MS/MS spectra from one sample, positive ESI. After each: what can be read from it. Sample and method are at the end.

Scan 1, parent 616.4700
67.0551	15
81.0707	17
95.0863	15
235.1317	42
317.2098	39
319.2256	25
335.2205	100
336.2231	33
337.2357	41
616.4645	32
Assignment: No confident formula. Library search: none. Eluted at 489 s.

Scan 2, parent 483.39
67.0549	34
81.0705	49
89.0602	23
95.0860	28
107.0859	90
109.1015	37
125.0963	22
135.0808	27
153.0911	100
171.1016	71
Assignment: Fragments with one fitting formula: 171.1016 C9H15O3+, 135.0808 C9H11O+, 125.0963 C8H13O+, 109.1015 C8H13+, 107.0859 C8H11+, 95.0860 C7H11+, 89.0602 C4H9O2+, 81.0705 C6H9+, 67.0549 C5H7+. Possible markers: 89.0602 (polyethylene glycol unit). No confident formula. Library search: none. Eluted at 488 s.

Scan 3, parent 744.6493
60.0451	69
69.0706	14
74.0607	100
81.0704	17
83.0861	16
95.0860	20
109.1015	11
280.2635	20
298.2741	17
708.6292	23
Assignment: Fragments with one fitting formula: 109.1015 C8H13+, 95.0860 C7H11+, 83.0861 C6H11+, 81.0704 C6H9+, 74.0607 C3H8NO+, 69.0706 C5H9+. No confident formula. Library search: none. Eluted at 487 s.

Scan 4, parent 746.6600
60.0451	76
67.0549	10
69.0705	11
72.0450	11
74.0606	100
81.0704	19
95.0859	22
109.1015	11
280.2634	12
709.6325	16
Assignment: Fragments with one fitting formula: 109.1015 C8H13+, 95.0859 C7H11+, 81.0704 C6H9+, 74.0606 C3H8NO+, 72.0450 C3H6NO+, 69.0705 C5H9+, 67.0549 C5H7+, 60.0451 C2H6NO+. No confident formula. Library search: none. Eluted at 489 s.

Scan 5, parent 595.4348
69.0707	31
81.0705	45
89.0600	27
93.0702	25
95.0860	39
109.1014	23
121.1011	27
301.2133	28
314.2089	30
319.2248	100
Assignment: Fragments with one fitting formula: 109.1014 C8H13+, 95.0860 C7H11+, 93.0702 C7H9+, 89.0600 C4H9O2+, 81.0705 C6H9+. Possible markers: 89.0600 (polyethylene glycol unit). No confident formula. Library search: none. Eluted at 490 s.

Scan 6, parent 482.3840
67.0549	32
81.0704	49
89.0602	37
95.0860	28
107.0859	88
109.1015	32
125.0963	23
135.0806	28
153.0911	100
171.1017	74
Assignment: Fragments with one fitting formula: 171.1017 C9H15O3+, 135.0806 C9H11O+, 125.0963 C8H13O+, 109.1015 C8H13+, 107.0859 C8H11+, 95.0860 C7H11+, 89.0602 C4H9O2+, 81.0704 C6H9+, 67.0549 C5H7+. Possible markers: 89.0602 (polyethylene glycol unit). No confident formula. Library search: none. Eluted at 487 s.

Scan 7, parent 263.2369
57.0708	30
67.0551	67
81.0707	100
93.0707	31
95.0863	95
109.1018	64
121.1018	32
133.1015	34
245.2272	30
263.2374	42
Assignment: Fragments with one fitting formula: 133.1015 C10H13+, 109.1018 C8H13+, 95.0863 C7H11+. No confident formula. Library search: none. Eluted at 489 s.

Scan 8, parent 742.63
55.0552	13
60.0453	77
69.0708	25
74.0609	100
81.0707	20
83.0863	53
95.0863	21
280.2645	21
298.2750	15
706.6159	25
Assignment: Fragments with one fitting formula: 95.0863 C7H11+. No confident formula. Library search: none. Eluted at 489 s.

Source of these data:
Species: Euphorbiaceae
Acquired on: Q-Exactive Plus
Preparation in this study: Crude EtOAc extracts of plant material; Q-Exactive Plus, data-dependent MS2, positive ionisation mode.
Extract: ethyl acetate
Material: plant crude extract
Method: Q-Exactive Plus, ddMS2, positive mode
Setting: New Caledonia
Project: New Caledonian Euphorbiaceae part1
Accession: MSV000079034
